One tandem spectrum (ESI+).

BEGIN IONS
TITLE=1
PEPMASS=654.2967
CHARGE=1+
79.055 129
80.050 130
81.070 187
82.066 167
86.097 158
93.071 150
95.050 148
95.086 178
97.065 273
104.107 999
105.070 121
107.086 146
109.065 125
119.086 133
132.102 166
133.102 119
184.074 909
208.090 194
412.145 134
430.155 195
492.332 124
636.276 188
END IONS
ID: Tentative formulas, best first: C41H40N3O5+, score 0.11. Fragments with one fitting formula: 132.102 C6H14NO2+, 119.086 C9H11+, 109.065 C7H9O+, 107.086 C8H11+, 105.070 C8H9+, 104.107 C5H14NO+, 97.065 C6H9O+, 95.086 C7H11+, 95.050 C6H7O+, 93.071 C7H9+, 86.097 C5H12N+, 82.066 C5H8N+, 81.070 C6H9+, 79.055 C6H7+. It comes off at 9.9 min.

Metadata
Source given for the study: environmental samples
MS platform: Q Exactive
Preparation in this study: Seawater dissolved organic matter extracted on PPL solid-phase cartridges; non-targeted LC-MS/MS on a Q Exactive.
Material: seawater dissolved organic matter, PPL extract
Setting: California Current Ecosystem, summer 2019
Extract: PPL solid-phase extraction
Data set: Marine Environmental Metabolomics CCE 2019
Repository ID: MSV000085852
